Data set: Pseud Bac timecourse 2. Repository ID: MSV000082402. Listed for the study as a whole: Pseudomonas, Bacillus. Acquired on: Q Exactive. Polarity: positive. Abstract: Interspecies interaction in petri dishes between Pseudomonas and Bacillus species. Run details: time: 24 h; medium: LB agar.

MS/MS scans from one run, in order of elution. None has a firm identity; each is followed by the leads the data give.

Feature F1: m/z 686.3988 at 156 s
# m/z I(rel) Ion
98.0603 14 C5H8NO+
112.0868 160 C5H10N3+
127.0865 59 C6H11N2O+
140.0823 59 C6H10N3O+
152.0820 14 C7H10N3O+
154.0972 16 C7H12N3O+
155.0818 87 C7H11N2O2+
157.1084 75 C6H13N4O+
169.1084 323 C7H13N4O+
186.1348 19 C7H16N5O+
197.1035 160 C8H13N4O2+
199.1078 23
212.0059 14
214.1314 18
217.1345 54 C13H17N2O+
227.1034 61
229.1548 205 C11H21N2O3+
379.2117 15
395.3152 16 C24H43O4+
413.2296 73
429.2358 30
430.2574 22
556.2870 61 C27H38N7O6+ loss of C6H14N2O
573.3161 74
669.3736 74 C33H49N8O7+ loss of NH3
686.3993 999 C33H52N9O7+ precursor
[M+H]+ of C33H51N9O7; a weak lead is CCC(C)C(NC(=O)C1CCCN1C(=O)C(Cc1ccccc1)NC(=O)C1CCCN1C(=O)CNC(=O)C(N)CCCNC(=N)N)C(=O)O or something close to it. Confidence 0.67.
Ranked candidates for C33H51N9O7 [M+H]+: CCC(C)C(NC(=O)C1CCCN1C(=O)C(Cc1ccccc1)NC(=O)C1CCCN1C(=O)CNC(=O)C(N)CCCNC(=N)N)C(=O)O 67% | other 33%

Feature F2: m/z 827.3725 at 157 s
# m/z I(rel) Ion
114.0456 25
244.1428 32
346.3808 33
350.9207 25
450.1920 41
463.8076 35
549.2603 31
572.1609 28
595.2643 142
641.2728 119
703.2988 30
728.3044 286 C32H47N7NaO9S+ loss of C5H9NO
827.3721 999 C37H56N8NaO10S+ precursor
Ion C37H56N8NaO10S+, likely [M+Na]+ of C37H56N8O10S; structure open. This ion alone may not settle the call. Confidence 0.85.

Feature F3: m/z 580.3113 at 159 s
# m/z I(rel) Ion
138.0525 66 C5H9NNaO2+
235.1056 44 C10H16N2NaO3+
239.1363 59 C10H20N2NaO3+
336.1893 190 C15H27N3NaO4+
382.1731 24
387.2375 20 C19H32N4NaO3+ loss of C10H11NO3
433.2422 478 C20H34N4NaO5+ loss of C9H9NO
580.3108 999 C29H43N5NaO6+ precursor
[M+Na]+ of C29H43N5O6; probably CC(C)C(N)C(=O)NC(C(=O)N1CCCC1C(=O)N1CCCC1C(=O)NC(Cc1ccccc1)C(=O)O)C(C)C or a near isomer. Confidence 0.78.
Ranked candidates for C29H43N5O6 [M+Na]+: CC(C)C(N)C(=O)NC(C(=O)N1CCCC1C(=O)N1CCCC1C(=O)NC(Cc1ccccc1)C(=O)O)C(C)C 78% | other 22%

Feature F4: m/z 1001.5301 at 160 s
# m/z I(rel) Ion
84.0445 74 C4H6NO+
86.0965 132 C5H12N+
101.0709 40 C4H9N2O+
127.0862 43 C6H11N2O+
136.0757 999 C8H10NO+
155.0817 139 C7H11N2O2+
169.1335 905 C9H17N2O+
181.0972 383 C9H13N2O2+
193.0973 45 C10H13N2O2+
197.1284 634 C10H17N2O2+
209.0924 48 C10H13N2O3+
215.1393 424 C10H19N2O3+
249.1597 78 C14H21N2O2+
258.1087 132 C10H16N3O5+
272.1589 150 C10H20N6O3+•
275.1021 144 C14H15N2O4+
280.1661 100 C14H22N3O3+
292.1292 415 C14H18N3O4+
310.2135 189
326.1714 39
338.1349 91
367.2345 87
385.2422 38
421.1716 133
581.3666 341
617.2935 43
730.3807 205
787.3975 127 C37H55N8O11+
Ion C47H73N10O14+, likely [M+H]+ of C47H72N10O14; structure open. Likely class: Carboxylic acids and derivatives. Confidence 0.86.
Ranked candidates for C47H72N10O14 [M+H]+: CC(C)CC(NC(=O)C(NC(=O)C1CCCN1C(=O)C(CCC(=O)O)NC(=O)C(CCC(N)=O)NC(=O)C(N)Cc1ccc(O)cc1)C(C)C)C(=O)NCC(=O)N1CCCC1C(=O)NC(C(=O)O)C(C)C 43% | other 57%

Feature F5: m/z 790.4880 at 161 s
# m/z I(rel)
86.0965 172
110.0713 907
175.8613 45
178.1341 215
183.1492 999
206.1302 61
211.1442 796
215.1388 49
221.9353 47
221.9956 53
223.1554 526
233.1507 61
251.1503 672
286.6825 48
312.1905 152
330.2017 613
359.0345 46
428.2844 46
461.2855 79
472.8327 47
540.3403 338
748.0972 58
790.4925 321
Small ions: 110.0713 C5H8N3+, 86.0965 C5H12N+.

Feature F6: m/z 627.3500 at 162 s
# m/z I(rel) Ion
86.0965 70 C5H12N+
116.0708 39
120.0808 193 C8H10N+
127.0866 338 C6H11N2O+
155.0814 723 C7H11N2O2+
183.1490 379 C10H19N2O+
197.0755 35
198.9720 30
211.1438 71 C11H19N2O2+
217.1332 293 C13H17N2O+
229.1545 999 C11H21N2O3+
240.1696 66
245.1276 149 C14H17N2O2+
252.1347 62 C12H18N3O3+
268.1660 66 C13H22N3O3+
284.1397 32
286.1754 296 C13H24N3O4+
337.2237 198 C17H29N4O3+
365.2198 116
383.2295 832 C18H31N4O5+
399.2018 42 C21H27N4O4+
407.4524 33
484.2924 113 C26H38N5O4+ loss of C6H9NO3
512.2879 182
543.9579 35
627.3506 568 C32H47N6O7+ precursor
[M+H]+ of C32H46N6O7; probably Isoleucine, L-prolyl-phenylalanyl-prolylglycyl-prolyl-, CCC(C)C(NC(=O)C1CCCN1C(=O)CNC(=O)C1CCCN1C(=O)C(Cc1ccccc1)NC(=O)C1CCCN1)C(=O)O or a near isomer. Confidence 0.71.
Ranked candidates for C32H46N6O7 [M+H]+: Isoleucine, L-prolyl-phenylalanyl-prolylglycyl-prolyl-, CCC(C)C(NC(=O)C1CCCN1C(=O)CNC(=O)C1CCCN1C(=O)C(Cc1ccccc1)NC(=O)C1CCCN1)C(=O)O 71% | CC(C)CC(NC(=O)C1CCCN1C(=O)CNC(=O)C1CCCN1C(=O)C(Cc1ccccc1)NC(=O)C1CCCN1)C(=O)O (in silico) 3% | other 26%

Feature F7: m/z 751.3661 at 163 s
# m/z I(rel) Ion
98.0601 45 C5H8NO+
120.0807 277 C8H10N+
136.0757 732 C8H10NO+
166.0863 485 C9H12NO2+
169.1335 941 C9H17N2O+
181.0971 200 C9H13N2O2+
197.1284 619 C10H17N2O2+
201.1229 30
209.0921 210 C10H13N2O3+
217.1337 33
229.1183 61 C10H17N2O4+
233.1284 626 C13H17N2O2+
247.1071 38
261.1231 584 C14H17N2O3+
263.1388 999 C14H19N2O3+
265.1179 58 C13H17N2O4+
293.1124 74 C14H17N2O5+
314.1860 87 C18H24N3O2+
326.1707 503 C15H24N3O5+
342.1811 253 C19H24N3O3+
360.1917 201 C19H26N3O4+
374.1711 63 C19H24N3O5+
390.1665 31
392.1817 63 C19H26N3O6+
461.2395 173
489.2341 806 C24H33N4O7+
588.3035 57 C29H42N5O8+ loss of C9H9NO2
751.3659 525 C38H51N6O10+ precursor
[M+H]+ of C38H50N6O10; probably CC(C)C(NC(=O)C1CCCN1C(=O)C(N)Cc1ccc(O)cc1)C(=O)NC(CCC(=O)O)C(=O)N1CCCC1C(=O)NC(Cc1ccccc1)C(=O)O or a near isomer. Confidence 0.79.
Ranked candidates for C38H50N6O10 [M+H]+: CC(C)C(NC(=O)C1CCCN1C(=O)C(N)Cc1ccc(O)cc1)C(=O)NC(CCC(=O)O)C(=O)N1CCCC1C(=O)NC(Cc1ccccc1)C(=O)O 79% | other 21%

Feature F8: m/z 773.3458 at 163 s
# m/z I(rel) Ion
183.1492 9 C10H19N2O+
188.0679 9 C9H11NNaO2+
247.1291 9 C10H19N2O5+
248.1378 11
285.1208 18 C14H18N2NaO3+
320.1589 11
348.1534 13 C15H23N3NaO5+
354.1784 122
369.8425 8
376.1724 40
381.1887 31
400.1847 37 C19H27N3NaO5+
420.1735 11
461.2021 13
463.2173 33
479.8421 8
483.2216 216
511.2173 79
519.2322 14
529.2269 69
603.9199 10
608.2678 28 C29H39N5NaO8+ loss of C9H11NO2
610.2839 15 C29H41N5NaO8+ loss of C9H9NO2
626.2805 204
662.4626 11
755.3455 10
773.3479 999 C38H50N6NaO10+ precursor
[M+Na]+ of C38H50N6O10; a weak lead is CC(C)C(NC(=O)C1CCCN1C(=O)C(N)Cc1ccc(O)cc1)C(=O)NC(CCC(=O)O)C(=O)N1CCCC1C(=O)NC(Cc1ccccc1)C(=O)O or something close to it. Confidence 0.54.
Ranked candidates for C38H50N6O10 [M+Na]+: CC(C)C(NC(=O)C1CCCN1C(=O)C(N)Cc1ccc(O)cc1)C(=O)NC(CCC(=O)O)C(=O)N1CCCC1C(=O)NC(Cc1ccccc1)C(=O)O 54% | CC(C)C(NC(=O)C(N)Cc1ccc(O)cc1)C(=O)N1CCCC1C(=O)NC(CCC(=O)O)C(=O)N1CCCC1C(=O)NC(Cc1ccccc1)C(=O)O 8% | other 38%

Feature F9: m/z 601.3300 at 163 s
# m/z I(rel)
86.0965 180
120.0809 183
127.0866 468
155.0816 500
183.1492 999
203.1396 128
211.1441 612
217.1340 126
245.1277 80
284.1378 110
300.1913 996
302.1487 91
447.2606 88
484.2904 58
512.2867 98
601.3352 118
Small ions: 155.0816 C7H11N2O2+, 127.0866 C6H11N2O+, 120.0809 C8H10N+, 86.0965 C5H12N+.

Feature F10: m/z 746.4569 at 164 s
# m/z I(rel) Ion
86.0968 140 C5H12N+
107.1145 35
110.0713 848 C5H8N3+
138.0659 115 C6H8N3O+
178.1344 213 C10H16N3+
183.1493 696 C10H19N2O+
189.1237 67 C8H17N2O3+
206.1298 43
211.1439 645 C11H19N2O2+
223.1556 627 C11H19N4O+
230.1296 35
251.1505 594 C12H19N4O2+
286.1756 999 C13H24N3O4+
461.2880 202 C23H37N6O4+
496.3134 287
746.4536 362 C36H60N9O8+ precursor
Tentative composition C36H60N9O8+. Confidence 0.58.

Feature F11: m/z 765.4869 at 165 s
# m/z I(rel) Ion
86.0965 121 C5H12N+
130.0501 36
147.0765 206 C5H11N2O3+
169.1336 164 C9H17N2O+
183.1493 57 C10H19N2O+
185.1650 152 C10H21N2O+
197.1284 70 C10H17N2O2+
211.1439 86 C11H19N2O2+
213.1599 164 C11H21N2O2+
227.1030 65
244.1292 999 C10H18N3O4+
310.2123 104 C16H28N3O3+
326.2442 51 C17H32N3O3+
338.2081 37
409.2852 35
423.2974 45
440.2507 176 C20H34N5O6+
522.3660 85 C27H48N5O5+
Ion C37H65N8O9+, likely [M+H]+ of C37H64N8O9; structure open. Confidence 0.76.

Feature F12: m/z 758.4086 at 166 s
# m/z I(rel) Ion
120.0808 72 C8H10N+
143.1179 37
169.0973 41 C8H13N2O2+
171.1129 56 C8H15N2O2+
183.1131 63 C9H15N2O2+
199.1077 431 C9H15N2O3+
217.1338 405 C13H17N2O+
227.1028 619 C10H15N2O4+
229.1184 231 C10H17N2O4+
245.1305 147
247.1286 59 C10H19N2O5+
268.1656 78 C13H22N3O3+
326.1710 53 C15H24N3O5+
344.1819 999
387.2388 46
415.2334 34
471.2237 31
491.2499 43 C24H35N4O7+
588.3030 279 C29H42N5O8+ loss of C8H14N2O2
Ion C37H56N7O10+, likely [M+H]+ of C37H55N7O10; structure open. Confidence 0.85.
Ranked candidates for C37H55N7O10 [M+H]+: CC(NC(=O)C(N)C(C)C)C(=O)N1CCCC1C(=O)NC(Cc1ccccc1)C(=O)N1CCCC1C(=O)NC(CCC(=O)O)C(=O)NC(C(=O)O)C(C)C (in silico) 22% | other 78%

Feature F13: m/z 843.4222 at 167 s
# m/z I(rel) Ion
304.2009 33
308.1582 37 C13H23N3NaO4+
361.2225 24
407.2279 133
504.2797 257
544.2710 10
603.2583 9
603.3494 178
643.4481 8
647.3019 34
744.3533 153 C33H51N7NaO11+ loss of C5H9NO
843.4230 999 C38H60N8NaO12+ precursor
Tentative composition C38H60N8NaO12+. Confidence 0.58.
Ranked candidates for C38H60N8O12 [M+Na]+: CC(C)CC(NC(=O)C(NC(=O)C1CCCN1C(=O)C(CCC(=O)O)NC(=O)C1CCC(=O)N1)C(C)C)C(=O)NCC(=O)N1CCCC1C(=O)NC(C(=O)O)C(C)C (in silico) 10% | other 90%

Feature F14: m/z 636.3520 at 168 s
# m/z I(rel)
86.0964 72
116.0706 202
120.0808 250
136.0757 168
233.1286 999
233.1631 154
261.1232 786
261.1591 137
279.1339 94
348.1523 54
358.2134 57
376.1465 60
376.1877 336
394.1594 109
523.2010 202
Small ions: 136.0757 C8H10NO+, 120.0808 C8H10N+, 116.0706 C5H10NO2+, 86.0964 C5H12N+.

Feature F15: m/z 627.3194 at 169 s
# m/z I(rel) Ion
86.0966 999 C5H12N+
104.0529 476 C4H10NS+
116.0715 60 C5H10NO2+
120.0809 107 C8H10N+
127.0871 204 C6H11N2O+
155.0815 475 C7H11N2O2+
172.1167 59
181.0977 267 C9H13N2O2+
183.1497 356 C10H19N2O+
207.1012 69 C12H15O3+
209.0924 84 C10H13N2O3+
211.1442 67 C11H19N2O2+
217.1365 752 C10H21N2OS+
229.1546 345 C11H21N2O3+
240.1709 90 C12H22N3O2+
245.1308 219
268.1671 179
286.1771 70
337.2242 104 C17H29N4O3+
340.1325 782
365.2197 104 C20H31NO5+•
383.2303 222
423.3188 57
425.2222 544 C20H33N4O4S+
453.2148 97
484.2949 221
512.2886 243 C24H42N5O5S+ loss of C4H5NO3
568.2449 56 C25H38N5O8S+ loss of C3H9N
Ion C28H47N6O8S+, likely [M+H]+ of C28H46N6O8S; structure open. Likely class: Polypeptides. Confidence 0.89.
Ranked candidates for C28H46N6O8S [M+H]+: CCC(C)C(NC(=O)C(CCSC)NC(=O)C1CCCN1C(=O)C1CCC(=O)N1)C(=O)NCC(=O)NC(C(=O)O)C(C)C (in silico) 18% | other 82%

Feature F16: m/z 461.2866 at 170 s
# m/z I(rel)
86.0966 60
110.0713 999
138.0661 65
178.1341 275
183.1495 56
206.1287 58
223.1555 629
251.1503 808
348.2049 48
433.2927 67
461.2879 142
Small ions: 138.0661 C6H8N3O+, 110.0713 C5H8N3+, 86.0966 C5H12N+. Tentative formulas, best first: C23H37N6O4+ (score 0.09, explains 90%).

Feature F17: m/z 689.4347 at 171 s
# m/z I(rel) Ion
86.0965 39
110.0713 426 C5H8N3+
138.0662 43 C6H8N3O+
178.1338 131 C10H16N3+
183.1492 113 C10H19N2O+
206.1289 38
211.1441 73 C11H19N2O2+
223.1554 361 C11H19N4O+
229.1547 999 C11H21N2O3+
251.1502 410 C12H19N4O2+
439.2914 172
461.2870 106 C23H37N6O4+
689.4346 185 C34H57N8O7+ precursor
[M+H]+ of C34H56N8O7; a weak lead is CC(C)CC(NC(=O)C1CCCN1C(=O)C(CC(C)C)NC(=O)C1CCCN1C(=O)C(CC(C)C)NC(=O)C(N)Cc1cnc[nH]1)C(=O)O or something close to it. Confidence 0.51.
Ranked candidates for C34H56N8O7 [M+H]+: CC(C)CC(NC(=O)C1CCCN1C(=O)C(CC(C)C)NC(=O)C1CCCN1C(=O)C(CC(C)C)NC(=O)C(N)Cc1cnc[nH]1)C(=O)O 31% | CC(C)CC(N)C(=O)NC(Cc1cnc[nH]1)C(=O)NC(CC(C)C)C(=O)N1CCCC1C(=O)NC(CC(C)C)C(=O)N1CCCC1C(=O)O 4% | other 65%

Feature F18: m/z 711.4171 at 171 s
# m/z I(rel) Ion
132.0532 15 C5H7N3Na+
138.0525 12
245.1368 10
251.1366 17
291.1425 15 C12H20N4NaO3+
348.1901 30
388.1957 59 C17H27N5NaO4+
455.2743 141
461.2726 31
501.2800 105 C23H38N6NaO5+
597.3485 10
598.3325 281 C28H45N7NaO6+ loss of C6H11NO
711.4166 999 C34H56N8NaO7+ precursor
Ion C34H56N8NaO7+, likely [M+Na]+ of C34H56N8O7; structure open. Confidence 0.99.
Ranked candidates for C34H56N8O7 [M+Na]+: CC(C)CC(NC(=O)C1CCCN1C(=O)C(CC(C)C)NC(=O)C1CCCN1C(=O)C(CC(C)C)NC(=O)C(N)Cc1cnc[nH]1)C(=O)O 27% | other 73%

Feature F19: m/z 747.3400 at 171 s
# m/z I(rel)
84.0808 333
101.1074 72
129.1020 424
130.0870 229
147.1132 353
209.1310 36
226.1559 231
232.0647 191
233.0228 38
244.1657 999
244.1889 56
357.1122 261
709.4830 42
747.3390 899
Small ions: 147.1132 C6H15N2O2+, 129.1020 C6H13N2O+, 101.1074 C5H13N2+, 84.0808 C5H10N+.
